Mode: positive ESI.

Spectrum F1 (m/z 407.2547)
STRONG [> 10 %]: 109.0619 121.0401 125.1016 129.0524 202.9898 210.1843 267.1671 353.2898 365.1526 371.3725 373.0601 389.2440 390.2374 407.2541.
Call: Ion formula probably C22H35N2O5+. Eluted at 5.1 min.

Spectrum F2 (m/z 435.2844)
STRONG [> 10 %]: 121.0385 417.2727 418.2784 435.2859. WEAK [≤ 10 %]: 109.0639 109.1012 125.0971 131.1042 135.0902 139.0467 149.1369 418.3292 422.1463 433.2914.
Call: Neutral losses: H2O to 417.2727. By mass alone: 109.1012 C8H13+. No confident formula. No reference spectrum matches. Eluted at 5.3 min.

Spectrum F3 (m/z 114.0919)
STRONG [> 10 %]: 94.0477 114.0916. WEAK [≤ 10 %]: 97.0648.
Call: Composition C6H12NO+; not identified further. A better scan would help confirm this. Eluted at 4.9 min.

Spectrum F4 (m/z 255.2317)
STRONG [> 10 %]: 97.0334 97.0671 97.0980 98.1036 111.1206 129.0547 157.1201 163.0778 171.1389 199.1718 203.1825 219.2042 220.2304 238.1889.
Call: Composition C16H31O2+; not identified further. A better scan would help confirm this. Some main peaks are unassigned, so the spectrum may be mixed. Eluted at 5.9 min.

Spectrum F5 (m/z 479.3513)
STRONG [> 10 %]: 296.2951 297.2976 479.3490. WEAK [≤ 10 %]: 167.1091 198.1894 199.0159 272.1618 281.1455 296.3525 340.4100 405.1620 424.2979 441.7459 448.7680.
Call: Ion formula probably C24H51N2O5S+. Eluted at 5.9 min.
Ranked candidates: CCCCCCCCCCCCCCCC(=O)NCCC[N+](C)(C)CC(O)CS(=O)(=O)[O-] as [M+H]+: 0.38; CCCCCCCCCCCCCCCC(=O)NCCC[N+](C)(C)CCCOS(=O)(=O)O as [M]+: 0.04; something else: 0.58
Peaks: 296.2951 = C19H38NO+; 479.3490 = C24H51N2O5S+ precursor

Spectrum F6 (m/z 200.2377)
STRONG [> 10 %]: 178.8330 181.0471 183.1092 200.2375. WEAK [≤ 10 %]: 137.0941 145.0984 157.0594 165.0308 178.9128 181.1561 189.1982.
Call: Ion formula probably C13H30N+. Eluted at 5.0 min.

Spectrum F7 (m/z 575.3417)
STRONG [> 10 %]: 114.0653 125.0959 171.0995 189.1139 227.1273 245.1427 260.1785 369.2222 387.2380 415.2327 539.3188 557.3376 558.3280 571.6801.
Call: Neutral losses: 2 H2O to 539.3188. By mass alone: 125.0959 C8H13O+. No confident formula. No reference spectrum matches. Eluted at 5.3 min.

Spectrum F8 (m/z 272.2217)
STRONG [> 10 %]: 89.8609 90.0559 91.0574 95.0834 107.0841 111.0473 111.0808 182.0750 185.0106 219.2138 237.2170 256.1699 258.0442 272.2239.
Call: Ion formula probably C15H30NO3+. Some main peaks are unassigned, so the spectrum may be mixed. Eluted at 5.9 min.

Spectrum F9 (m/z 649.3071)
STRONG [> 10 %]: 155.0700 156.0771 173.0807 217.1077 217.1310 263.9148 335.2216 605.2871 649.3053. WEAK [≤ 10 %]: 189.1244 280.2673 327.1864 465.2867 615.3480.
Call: By mass alone: 155.0700 C8H11O3+. No confident formula. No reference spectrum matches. Eluted at 5.0 min.

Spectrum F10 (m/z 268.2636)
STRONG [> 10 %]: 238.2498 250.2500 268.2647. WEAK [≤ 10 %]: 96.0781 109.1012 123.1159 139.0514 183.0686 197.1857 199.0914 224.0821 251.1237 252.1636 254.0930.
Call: Ion formula probably C17H34NO+. Another ion of the same compound would help confirm this. Eluted at 5.4 min.

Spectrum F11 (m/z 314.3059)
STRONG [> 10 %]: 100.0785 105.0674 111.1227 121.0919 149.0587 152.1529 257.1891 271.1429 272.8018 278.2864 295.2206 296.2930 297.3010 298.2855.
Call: Ion formula probably C19H40NO2+. Eluted at 5.9 min.

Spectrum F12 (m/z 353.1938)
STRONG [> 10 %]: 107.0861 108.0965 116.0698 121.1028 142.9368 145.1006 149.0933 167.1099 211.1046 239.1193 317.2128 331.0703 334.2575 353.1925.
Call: Composition C17H30NaO6+; not identified further. Another ion of the same compound would help confirm this. Some main peaks are unassigned, so the spectrum may be mixed. Eluted at 4.9 min.

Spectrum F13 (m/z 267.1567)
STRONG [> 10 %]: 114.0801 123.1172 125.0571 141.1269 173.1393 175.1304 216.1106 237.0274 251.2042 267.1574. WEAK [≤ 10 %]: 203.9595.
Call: By mass alone: 173.1393 C7H17N4O+, 123.1172 C9H15+. No confident formula. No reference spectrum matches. Eluted at 5.3 min.

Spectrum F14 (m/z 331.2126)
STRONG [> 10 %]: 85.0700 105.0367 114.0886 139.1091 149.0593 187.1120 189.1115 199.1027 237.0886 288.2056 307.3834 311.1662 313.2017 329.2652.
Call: Composition C17H31O6+; not identified further. A better scan would help confirm this. Some main peaks are unassigned, so the spectrum may be mixed. Eluted at 4.9 min.

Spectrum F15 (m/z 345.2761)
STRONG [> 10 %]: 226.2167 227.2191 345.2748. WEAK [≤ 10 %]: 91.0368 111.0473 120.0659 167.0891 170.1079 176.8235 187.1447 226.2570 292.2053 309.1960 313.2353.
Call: Ion C18H37N2O4+, likely [M+H]+ of C18H36N2O4; structure open. Eluted at 4.7 min.
Ranked candidates for C18H36N2O4 [M+H]+: CCCCCCCCCCCC(=O)NCCN(CCO)CC(=O)O: 0.45; something else: 0.55
Peaks: 120.0659 = C4H10NO3+; 187.1447 = C9H19N2O2+; 226.2167 = C14H28NO+; 345.2748 = C18H37N2O4+ precursor

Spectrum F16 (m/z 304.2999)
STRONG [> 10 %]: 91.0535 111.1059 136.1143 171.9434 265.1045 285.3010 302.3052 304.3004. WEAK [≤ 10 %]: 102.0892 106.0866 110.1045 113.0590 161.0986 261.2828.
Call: Composition C21H38N+; not identified further. A better scan would help confirm this. Eluted at 5.8 min.

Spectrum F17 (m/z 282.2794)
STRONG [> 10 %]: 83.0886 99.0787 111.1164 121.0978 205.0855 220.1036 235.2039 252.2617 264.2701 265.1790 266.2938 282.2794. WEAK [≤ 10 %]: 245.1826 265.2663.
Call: Ion formula probably C18H36NO+. Eluted at 5.7 min.

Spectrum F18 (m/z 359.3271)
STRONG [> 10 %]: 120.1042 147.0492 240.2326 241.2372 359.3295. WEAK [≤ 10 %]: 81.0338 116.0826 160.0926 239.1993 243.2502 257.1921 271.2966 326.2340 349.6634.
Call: By mass alone: 81.0338 C5H5O+. Formula candidates: C20H43N2O3+ 0.10. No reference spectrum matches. Eluted at 4.6 min.

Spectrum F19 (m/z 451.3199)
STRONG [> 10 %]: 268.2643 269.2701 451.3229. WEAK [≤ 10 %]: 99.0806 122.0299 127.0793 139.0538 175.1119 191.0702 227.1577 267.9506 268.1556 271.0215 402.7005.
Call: Ion C22H47N2O5S+, likely [M+H]+ of C22H46N2O5S; structure open. Eluted at 5.3 min.
Ranked candidates for C22H46N2O5S [M+H]+: CCCCCCCCCCCCCC(=O)NCCC[N+](C)(C)CC(O)CS(=O)(=O)[O-]: 0.38; something else: 0.62
Peaks: 99.0806 = C6H11O+; 175.1119 = C12H15O+; 191.0702 = C11H11O3+; 227.1577 = C12H23N2S+; 268.2643 = C17H34NO+; 451.3229 = C22H47N2O5S+ precursor

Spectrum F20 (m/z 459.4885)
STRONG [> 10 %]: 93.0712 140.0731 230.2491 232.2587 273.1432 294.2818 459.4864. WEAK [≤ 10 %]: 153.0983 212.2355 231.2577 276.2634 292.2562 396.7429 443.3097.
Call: Ion formula probably C28H63N2O2+. A better scan would help confirm this. Eluted at 5.2 min.

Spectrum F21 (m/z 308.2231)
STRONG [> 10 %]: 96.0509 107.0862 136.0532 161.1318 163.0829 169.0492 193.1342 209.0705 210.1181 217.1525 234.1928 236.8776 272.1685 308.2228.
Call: Ion formula probably C18H30NO3+. A better scan would help confirm this. Some main peaks are unassigned, so the spectrum may be mixed. Eluted at 4.8 min.

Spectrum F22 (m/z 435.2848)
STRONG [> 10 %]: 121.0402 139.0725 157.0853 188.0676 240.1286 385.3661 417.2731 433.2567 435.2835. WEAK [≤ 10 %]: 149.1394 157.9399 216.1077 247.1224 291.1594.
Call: Neutral losses: H2O to 417.2731. By mass alone: 149.1394 C5H17N4O+. No confident formula. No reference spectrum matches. Eluted at 5.5 min.

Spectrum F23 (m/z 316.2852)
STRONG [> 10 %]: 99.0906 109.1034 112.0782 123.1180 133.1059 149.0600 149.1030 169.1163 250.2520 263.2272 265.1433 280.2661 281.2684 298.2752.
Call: Neutral losses: H2O to 298.2752. No confident formula. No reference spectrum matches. Eluted at 4.9 min.

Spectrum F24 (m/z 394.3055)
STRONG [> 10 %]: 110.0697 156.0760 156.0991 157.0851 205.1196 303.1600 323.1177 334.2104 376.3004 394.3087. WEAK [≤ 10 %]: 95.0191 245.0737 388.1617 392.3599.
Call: By mass alone: 156.0760 C6H10N3O2+. No confident formula. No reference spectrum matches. Eluted at 5.7 min.

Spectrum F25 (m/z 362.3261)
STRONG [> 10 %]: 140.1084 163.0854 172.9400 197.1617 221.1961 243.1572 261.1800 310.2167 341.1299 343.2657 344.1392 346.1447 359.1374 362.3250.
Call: Ion formula probably C20H44NO4+. A better scan would help confirm this. Some main peaks are unassigned, so the spectrum may be mixed. Eluted at 5.6 min.

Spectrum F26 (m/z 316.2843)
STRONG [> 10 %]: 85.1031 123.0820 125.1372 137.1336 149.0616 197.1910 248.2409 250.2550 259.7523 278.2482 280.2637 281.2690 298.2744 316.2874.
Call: Ion formula probably C18H38NO3+. Eluted at 5.0 min.

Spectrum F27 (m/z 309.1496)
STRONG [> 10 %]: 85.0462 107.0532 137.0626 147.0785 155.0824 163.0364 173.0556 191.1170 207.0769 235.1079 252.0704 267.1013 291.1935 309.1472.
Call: Ion formula probably C20H21O3+. A better scan would help confirm this. Some main peaks are unassigned, so the spectrum may be mixed. Eluted at 5.0 min.

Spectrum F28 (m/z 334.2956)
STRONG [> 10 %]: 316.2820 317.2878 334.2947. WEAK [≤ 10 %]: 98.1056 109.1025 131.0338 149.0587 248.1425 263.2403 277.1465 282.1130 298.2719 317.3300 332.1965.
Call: Ion formula probably C18H40NO4+. A better scan would help confirm this. Eluted at 5.0 min.

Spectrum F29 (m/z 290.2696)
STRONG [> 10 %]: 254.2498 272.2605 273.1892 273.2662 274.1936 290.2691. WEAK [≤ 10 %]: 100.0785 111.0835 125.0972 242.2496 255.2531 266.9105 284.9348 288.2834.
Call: Ion formula probably C16H36NO3+. Eluted at 4.9 min.

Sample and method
Organism: Homo sapiens
Instrument: maXis
This injection: material: skin swab; clinical group: healthy; method: C18 reverse phase, ESI positive, maXis; extract: ethanol-water (1:1)
Dataset: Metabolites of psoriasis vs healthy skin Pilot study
